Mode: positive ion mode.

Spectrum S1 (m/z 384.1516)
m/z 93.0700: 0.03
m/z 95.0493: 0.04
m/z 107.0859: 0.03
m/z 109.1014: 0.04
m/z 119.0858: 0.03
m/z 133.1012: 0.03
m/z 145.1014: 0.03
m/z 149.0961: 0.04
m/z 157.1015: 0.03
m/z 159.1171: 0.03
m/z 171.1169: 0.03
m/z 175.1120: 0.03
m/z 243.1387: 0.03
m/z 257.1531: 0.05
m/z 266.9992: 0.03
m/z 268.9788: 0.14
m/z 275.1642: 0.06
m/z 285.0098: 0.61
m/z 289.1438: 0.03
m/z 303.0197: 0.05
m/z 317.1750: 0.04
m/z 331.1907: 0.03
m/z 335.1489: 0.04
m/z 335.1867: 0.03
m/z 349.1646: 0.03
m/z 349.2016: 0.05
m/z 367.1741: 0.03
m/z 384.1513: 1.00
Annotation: Reads as siloxane background ion. (p = 0.95). Retention time: 8.3 min.

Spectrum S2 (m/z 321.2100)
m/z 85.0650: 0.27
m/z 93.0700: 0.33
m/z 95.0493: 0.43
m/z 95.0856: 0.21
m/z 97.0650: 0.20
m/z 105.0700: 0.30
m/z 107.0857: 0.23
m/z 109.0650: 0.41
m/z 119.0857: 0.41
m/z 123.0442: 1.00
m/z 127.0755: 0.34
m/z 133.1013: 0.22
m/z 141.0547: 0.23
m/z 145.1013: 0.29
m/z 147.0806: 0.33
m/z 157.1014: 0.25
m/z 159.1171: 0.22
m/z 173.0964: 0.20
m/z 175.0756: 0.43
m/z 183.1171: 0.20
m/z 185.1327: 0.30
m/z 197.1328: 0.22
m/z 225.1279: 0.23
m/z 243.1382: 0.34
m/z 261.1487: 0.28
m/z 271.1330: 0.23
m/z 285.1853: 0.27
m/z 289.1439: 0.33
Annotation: Ranked ion formulas (unconfirmed): C16H33O4S+ 0.87. The first would be C16H32O4S as [M+H]+. If C16H33O4S+: fragments: 185.1327 C14H17+, 159.1171 C12H15+, 157.1014 C12H13+, 147.0806 C10H11O+, 141.0547 C7H9O3+, 133.1013 C10H13+, 127.0755 C7H11O2+, 123.0442 C7H7O2+, 119.0857 C9H11+, 109.0650 C7H9O+, 107.0857 C8H11+, 105.0700 C8H9+, 97.0650 C6H9O+, 95.0856 C7H11+, 95.0493 C6H7O+, 93.0700 C7H9+, 85.0650 C5H9O+. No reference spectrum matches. Retention time: 8.3 min.

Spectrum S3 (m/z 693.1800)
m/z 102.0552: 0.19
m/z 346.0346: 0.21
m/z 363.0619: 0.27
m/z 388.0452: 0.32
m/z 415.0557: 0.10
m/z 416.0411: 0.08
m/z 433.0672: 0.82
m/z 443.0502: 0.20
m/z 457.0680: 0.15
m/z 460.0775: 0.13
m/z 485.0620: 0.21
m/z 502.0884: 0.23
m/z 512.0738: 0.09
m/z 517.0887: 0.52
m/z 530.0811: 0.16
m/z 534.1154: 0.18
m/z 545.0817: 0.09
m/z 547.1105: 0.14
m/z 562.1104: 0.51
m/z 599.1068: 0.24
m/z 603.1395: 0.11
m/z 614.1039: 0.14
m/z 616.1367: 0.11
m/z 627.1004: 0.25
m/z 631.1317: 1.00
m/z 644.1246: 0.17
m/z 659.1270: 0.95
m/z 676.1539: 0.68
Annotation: Neutral losses: NH3 to 676.1539. Small ions: 102.0552 C4H8NO2+. No confident formula. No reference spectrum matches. Retention time: 8.4 min.

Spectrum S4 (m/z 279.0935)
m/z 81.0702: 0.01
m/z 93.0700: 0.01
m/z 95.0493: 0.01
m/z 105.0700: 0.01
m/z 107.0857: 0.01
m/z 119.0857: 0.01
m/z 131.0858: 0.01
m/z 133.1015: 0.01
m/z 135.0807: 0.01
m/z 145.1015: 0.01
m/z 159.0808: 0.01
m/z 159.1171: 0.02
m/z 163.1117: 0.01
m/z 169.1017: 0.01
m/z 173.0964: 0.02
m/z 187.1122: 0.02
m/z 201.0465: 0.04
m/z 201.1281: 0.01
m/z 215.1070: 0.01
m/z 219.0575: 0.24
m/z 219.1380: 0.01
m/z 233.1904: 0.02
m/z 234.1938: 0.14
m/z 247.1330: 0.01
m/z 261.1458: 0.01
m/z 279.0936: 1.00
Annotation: Best ion formula, uncertain: C18H16OP+. A better scan would help confirm this. Retention time: 8.4 min.

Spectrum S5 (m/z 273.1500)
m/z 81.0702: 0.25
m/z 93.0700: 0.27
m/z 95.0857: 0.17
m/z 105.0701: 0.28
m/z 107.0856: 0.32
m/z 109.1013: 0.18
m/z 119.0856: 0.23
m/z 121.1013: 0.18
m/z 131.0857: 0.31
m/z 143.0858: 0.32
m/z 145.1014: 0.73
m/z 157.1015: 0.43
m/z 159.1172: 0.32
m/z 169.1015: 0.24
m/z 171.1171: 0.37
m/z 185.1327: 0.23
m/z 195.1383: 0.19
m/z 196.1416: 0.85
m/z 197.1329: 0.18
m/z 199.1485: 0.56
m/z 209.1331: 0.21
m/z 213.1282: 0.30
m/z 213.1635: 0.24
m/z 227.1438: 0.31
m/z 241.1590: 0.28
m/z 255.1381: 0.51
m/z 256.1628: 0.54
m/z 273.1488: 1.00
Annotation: The ion is C17H21O3+. A better scan would help confirm this. (p = 0.92). Retention time: 8.4 min.
Fragment ions: 273.1488 precursor; 255.1381 C17H19O2+; 227.1438 C16H19O+; 213.1282 C15H17O+; 209.1331 C16H17+; 199.1485 C15H19+; 197.1329 C15H17+; 185.1327 C14H17+; 171.1171 C13H15+; 169.1015 C13H13+; 159.1172 C12H15+; 157.1015 C12H13+; 143.0858 C11H11+; 131.0857 C10H11+; 121.1013 C9H13+; 119.0856 C9H11+; 109.1013 C8H13+; 107.0856 C8H11+; 105.0701 C8H9+; 95.0857 C7H11+; 93.0700 C7H9+; 81.0702 C6H9+

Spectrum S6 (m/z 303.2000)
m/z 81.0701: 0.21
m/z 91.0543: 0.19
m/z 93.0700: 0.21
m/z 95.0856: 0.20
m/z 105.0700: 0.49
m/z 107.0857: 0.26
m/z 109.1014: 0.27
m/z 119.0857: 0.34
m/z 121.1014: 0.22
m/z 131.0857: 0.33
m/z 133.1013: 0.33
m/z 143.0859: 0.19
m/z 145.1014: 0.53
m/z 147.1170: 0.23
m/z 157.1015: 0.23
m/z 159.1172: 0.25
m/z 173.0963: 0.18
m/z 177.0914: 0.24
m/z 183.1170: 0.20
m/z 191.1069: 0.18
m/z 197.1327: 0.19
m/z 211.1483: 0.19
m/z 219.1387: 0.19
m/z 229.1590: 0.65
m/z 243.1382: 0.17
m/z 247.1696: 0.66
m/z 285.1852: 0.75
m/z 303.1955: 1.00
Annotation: Probably not a sample metabolite as such: calcium adduct ion, CaC18H31O+. (p = 0.53). Retention time: 8.4 min.

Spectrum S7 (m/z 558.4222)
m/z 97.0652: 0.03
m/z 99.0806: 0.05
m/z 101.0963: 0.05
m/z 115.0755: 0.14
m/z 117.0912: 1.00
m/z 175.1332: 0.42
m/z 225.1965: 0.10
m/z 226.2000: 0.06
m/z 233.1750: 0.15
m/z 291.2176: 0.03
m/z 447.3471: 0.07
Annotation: Tentatively PPG (9), CC(O)COC(C)COC(C)COC(C)COC(C)COC(C)COC(C)COC(C)COC(C)CO (C27H56O10, [M+NH4]+). Class: Organooxygen compounds. (p = 0.66). Retention time: 8.5 min.
Chance of each structure for C27H56O10 [M+NH4]+: PPG (9), CC(O)COC(C)COC(C)COC(C)COC(C)COC(C)COC(C)COC(C)COC(C)CO (0.66); other (0.34)
Fragment ions: 233.1750 C12H25O4+; 175.1332 C9H19O3+; 117.0912 C6H13O2+; 115.0755 C6H11O2+; 101.0963 C6H13O+; 99.0806 C6H11O+

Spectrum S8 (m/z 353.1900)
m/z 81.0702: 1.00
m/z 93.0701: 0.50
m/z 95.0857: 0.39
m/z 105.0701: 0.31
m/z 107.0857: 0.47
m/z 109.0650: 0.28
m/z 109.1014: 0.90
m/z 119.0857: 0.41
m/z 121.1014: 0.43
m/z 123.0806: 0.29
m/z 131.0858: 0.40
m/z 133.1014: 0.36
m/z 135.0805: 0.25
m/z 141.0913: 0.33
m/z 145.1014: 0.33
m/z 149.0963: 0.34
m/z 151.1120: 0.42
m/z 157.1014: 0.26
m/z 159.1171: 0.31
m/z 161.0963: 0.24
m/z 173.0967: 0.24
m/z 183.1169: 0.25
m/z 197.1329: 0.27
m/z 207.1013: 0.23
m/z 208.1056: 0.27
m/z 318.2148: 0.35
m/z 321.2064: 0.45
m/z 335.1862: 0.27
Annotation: Ranked ion formulas (unconfirmed): C26H25O+ 0.53; C18H29N2O3S+ 0.44. If C26H25O+: fragments: 197.1329 C15H17+, 183.1169 C14H15+, 173.0967 C12H13O+, 161.0963 C11H13O+, 159.1171 C12H15+, 157.1014 C12H13+, 151.1120 C10H15O+, 149.0963 C10H13O+, 135.0805 C9H11O+, 133.1014 C10H13+, 131.0858 C10H11+, 123.0806 C8H11O+, 121.1014 C9H13+, 119.0857 C9H11+, 109.1014 C8H13+, 109.0650 C7H9O+, 107.0857 C8H11+, 105.0701 C8H9+, 95.0857 C7H11+, 93.0701 C7H9+, 81.0702 C6H9+. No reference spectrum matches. Retention time: 8.5 min.

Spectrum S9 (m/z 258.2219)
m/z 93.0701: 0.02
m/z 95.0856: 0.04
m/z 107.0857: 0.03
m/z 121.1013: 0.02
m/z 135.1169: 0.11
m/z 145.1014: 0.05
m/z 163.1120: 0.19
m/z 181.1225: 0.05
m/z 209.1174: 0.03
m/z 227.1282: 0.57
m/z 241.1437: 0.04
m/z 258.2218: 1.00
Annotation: Small ions: 135.1169 C10H15+, 95.0856 C7H11+. No confident formula. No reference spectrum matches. Retention time: 8.6 min.

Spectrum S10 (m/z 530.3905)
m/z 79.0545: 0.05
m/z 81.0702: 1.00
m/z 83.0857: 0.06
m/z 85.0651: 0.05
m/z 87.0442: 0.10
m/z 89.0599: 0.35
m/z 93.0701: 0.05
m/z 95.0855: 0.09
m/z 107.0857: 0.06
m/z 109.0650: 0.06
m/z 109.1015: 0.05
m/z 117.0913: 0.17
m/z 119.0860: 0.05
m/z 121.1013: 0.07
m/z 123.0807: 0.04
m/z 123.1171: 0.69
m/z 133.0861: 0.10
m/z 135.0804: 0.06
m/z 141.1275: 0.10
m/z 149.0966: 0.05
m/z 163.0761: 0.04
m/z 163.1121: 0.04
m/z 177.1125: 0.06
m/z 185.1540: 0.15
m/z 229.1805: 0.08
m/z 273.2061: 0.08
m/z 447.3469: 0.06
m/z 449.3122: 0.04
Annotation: Likely formula C25H52O10 ([M+NH4]+, ion C25H56NO10+). (p = 0.85). Retention time: 8.6 min.
Fragment ions: 449.3122 C23H45O8+; 273.2061 C15H29O4+; 229.1805 C13H25O3+; 185.1540 C11H21O2+; 177.1125 C8H17O4+; 163.1121 C11H15O+; 163.0761 C10H11O2+; 149.0966 C10H13O+; 141.1275 C9H17O+; 135.0804 C9H11O+; 133.0861 C6H13O3+; 123.1171 C9H15+; 123.0807 C8H11O+; 121.1013 C9H13+; 119.0860 C9H11+; 117.0913 C6H13O2+; 109.1015 C8H13+; 109.0650 C7H9O+; 107.0857 C8H11+; 95.0855 C7H11+; 93.0701 C7H9+; 89.0599 C4H9O2+; 87.0442 C4H7O2+; 85.0651 C5H9O+; 83.0857 C6H11+; 81.0702 C6H9+; 79.0545 C6H7+

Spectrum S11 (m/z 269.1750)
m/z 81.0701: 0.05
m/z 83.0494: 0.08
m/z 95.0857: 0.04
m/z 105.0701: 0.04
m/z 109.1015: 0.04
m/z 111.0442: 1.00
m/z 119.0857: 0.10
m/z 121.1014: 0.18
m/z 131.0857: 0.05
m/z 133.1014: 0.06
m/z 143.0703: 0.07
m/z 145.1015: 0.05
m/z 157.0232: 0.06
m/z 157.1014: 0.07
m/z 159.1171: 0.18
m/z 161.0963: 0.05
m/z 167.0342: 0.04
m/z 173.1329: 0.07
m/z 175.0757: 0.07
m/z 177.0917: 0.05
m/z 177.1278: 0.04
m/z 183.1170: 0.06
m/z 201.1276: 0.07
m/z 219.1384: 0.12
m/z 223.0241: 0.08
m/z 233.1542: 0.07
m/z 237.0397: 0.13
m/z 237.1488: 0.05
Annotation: Likely formula C15H24O4 ([M+H]+, ion C15H25O4+). (p = 0.74). Retention time: 8.6 min.
Fragment ions: 237.1488 C14H21O3+; 233.1542 C15H21O2+; 219.1384 C14H19O2+; 201.1276 C14H17O+; 183.1170 C14H15+; 177.1278 C12H17O+; 173.1329 C13H17+; 159.1171 C12H15+; 157.1014 C12H13+; 143.0703 C7H11O3+; 133.1014 C10H13+; 131.0857 C10H11+; 121.1014 C9H13+; 119.0857 C9H11+; 111.0442 C6H7O2+; 109.1015 C8H13+; 105.0701 C8H9+; 95.0857 C7H11+; 83.0494 C5H7O+; 81.0701 C6H9+

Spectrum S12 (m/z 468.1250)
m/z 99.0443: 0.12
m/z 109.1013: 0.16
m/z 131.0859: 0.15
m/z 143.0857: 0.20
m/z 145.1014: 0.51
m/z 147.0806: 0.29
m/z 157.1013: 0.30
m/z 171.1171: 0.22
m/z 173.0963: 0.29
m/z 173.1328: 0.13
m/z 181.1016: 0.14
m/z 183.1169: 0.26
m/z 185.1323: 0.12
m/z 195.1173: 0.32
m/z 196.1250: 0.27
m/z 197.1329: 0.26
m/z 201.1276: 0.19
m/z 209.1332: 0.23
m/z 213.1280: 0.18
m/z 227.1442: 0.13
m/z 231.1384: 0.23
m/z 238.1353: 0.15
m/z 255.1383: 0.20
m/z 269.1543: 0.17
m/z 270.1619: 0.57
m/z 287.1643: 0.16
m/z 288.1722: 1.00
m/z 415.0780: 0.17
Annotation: Small ions: 173.1328 C13H17+, 171.1171 C13H15+, 157.1013 C12H13+, 143.0857 C11H11+, 131.0859 C10H11+, 109.1013 C8H13+, 99.0443 C5H7O2+. Ranked ion formulas (unconfirmed): C15H28NNaO12P+ 0.10. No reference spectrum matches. Retention time: 8.6 min.

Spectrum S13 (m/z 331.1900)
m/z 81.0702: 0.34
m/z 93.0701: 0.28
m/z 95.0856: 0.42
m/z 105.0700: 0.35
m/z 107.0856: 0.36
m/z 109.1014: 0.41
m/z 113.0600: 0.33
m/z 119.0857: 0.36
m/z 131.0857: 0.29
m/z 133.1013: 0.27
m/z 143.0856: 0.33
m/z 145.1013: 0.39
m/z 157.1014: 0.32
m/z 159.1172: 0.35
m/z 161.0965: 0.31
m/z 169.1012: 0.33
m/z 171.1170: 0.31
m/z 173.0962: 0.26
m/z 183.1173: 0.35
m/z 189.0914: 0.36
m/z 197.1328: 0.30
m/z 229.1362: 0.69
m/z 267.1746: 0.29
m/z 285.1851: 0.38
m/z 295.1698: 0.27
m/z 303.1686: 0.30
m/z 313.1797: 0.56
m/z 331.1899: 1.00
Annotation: Best ion formula, uncertain: C20H27O4+. (p = 0.57). Retention time: 8.6 min.
Fragment ions: 331.1899 precursor; 313.1797 C20H25O3+; 295.1698 C20H23O2+; 285.1851 C19H25O2+; 267.1746 C19H23O+; 197.1328 C15H17+; 189.0914 C12H13O2+; 183.1173 C14H15+; 173.0962 C12H13O+; 171.1170 C13H15+; 169.1012 C13H13+; 161.0965 C11H13O+; 159.1172 C12H15+; 157.1014 C12H13+; 143.0856 C11H11+; 133.1013 C10H13+; 131.0857 C10H11+; 119.0857 C9H11+; 113.0600 C6H9O2+; 109.1014 C8H13+; 107.0856 C8H11+; 105.0700 C8H9+; 95.0856 C7H11+; 93.0701 C7H9+; 81.0702 C6H9+

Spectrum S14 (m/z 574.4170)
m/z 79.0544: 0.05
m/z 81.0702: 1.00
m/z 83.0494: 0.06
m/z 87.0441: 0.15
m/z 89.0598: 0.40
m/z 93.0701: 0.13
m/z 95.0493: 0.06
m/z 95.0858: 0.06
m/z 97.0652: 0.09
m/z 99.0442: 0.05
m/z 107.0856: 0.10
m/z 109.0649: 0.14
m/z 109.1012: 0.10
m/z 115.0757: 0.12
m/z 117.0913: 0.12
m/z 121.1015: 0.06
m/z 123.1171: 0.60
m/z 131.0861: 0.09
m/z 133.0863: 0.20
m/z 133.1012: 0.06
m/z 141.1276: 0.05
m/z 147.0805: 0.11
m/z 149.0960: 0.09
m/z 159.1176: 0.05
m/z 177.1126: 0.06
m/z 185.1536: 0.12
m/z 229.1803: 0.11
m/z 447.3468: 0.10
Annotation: Best ion formula, uncertain: C27H60NO11+. (p = 0.53). Retention time: 8.7 min.
Fragment ions: 229.1803 C13H25O3+; 185.1536 C11H21O2+; 177.1126 C8H17O4+; 159.1176 C12H15+; 149.0960 C10H13O+; 147.0805 C10H11O+; 141.1276 C9H17O+; 133.1012 C10H13+; 133.0863 C6H13O3+; 131.0861 C10H11+; 123.1171 C9H15+; 121.1015 C9H13+; 117.0913 C6H13O2+; 115.0757 C6H11O2+; 109.1012 C8H13+; 109.0649 C7H9O+; 107.0856 C8H11+; 99.0442 C5H7O2+; 97.0652 C6H9O+; 95.0858 C7H11+; 95.0493 C6H7O+; 93.0701 C7H9+; 89.0598 C4H9O2+; 87.0441 C4H7O2+; 83.0494 C5H7O+; 81.0702 C6H9+; 79.0544 C6H7+

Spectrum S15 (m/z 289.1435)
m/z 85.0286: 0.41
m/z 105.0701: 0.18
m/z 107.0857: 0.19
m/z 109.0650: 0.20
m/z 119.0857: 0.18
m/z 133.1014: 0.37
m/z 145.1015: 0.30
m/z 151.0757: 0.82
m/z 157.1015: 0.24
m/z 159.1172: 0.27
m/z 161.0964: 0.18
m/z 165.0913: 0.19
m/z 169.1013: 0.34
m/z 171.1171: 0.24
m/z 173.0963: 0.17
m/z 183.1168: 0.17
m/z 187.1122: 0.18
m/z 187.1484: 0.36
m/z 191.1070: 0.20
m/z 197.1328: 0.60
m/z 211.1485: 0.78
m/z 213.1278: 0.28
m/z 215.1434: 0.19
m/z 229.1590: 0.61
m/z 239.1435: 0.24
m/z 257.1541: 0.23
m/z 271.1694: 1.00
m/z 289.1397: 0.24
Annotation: The ion is C17H21O4+. (p = 0.99). Retention time: 8.7 min.
Fragment ions: 215.1434 C15H19O+; 213.1278 C15H17O+; 211.1485 C16H19+; 197.1328 C15H17+; 191.1070 C12H15O2+; 187.1484 C14H19+; 187.1122 C13H15O+; 183.1168 C14H15+; 173.0963 C12H13O+; 171.1171 C13H15+; 169.1013 C13H13+; 165.0913 C10H13O2+; 161.0964 C11H13O+; 159.1172 C12H15+; 157.1015 C12H13+; 151.0757 C9H11O2+; 133.1014 C10H13+; 119.0857 C9H11+; 109.0650 C7H9O+; 107.0857 C8H11+; 105.0701 C8H9+; 85.0286 C4H5O2+

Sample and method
Source given for the study: environmental samples
Acquired on: Q Exactive
Preparation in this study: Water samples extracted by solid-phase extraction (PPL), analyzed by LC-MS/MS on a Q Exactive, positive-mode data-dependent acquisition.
Extract: solid-phase extraction (PPL)
Material: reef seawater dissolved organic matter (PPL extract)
Setting: coral reef, Moorea
Project: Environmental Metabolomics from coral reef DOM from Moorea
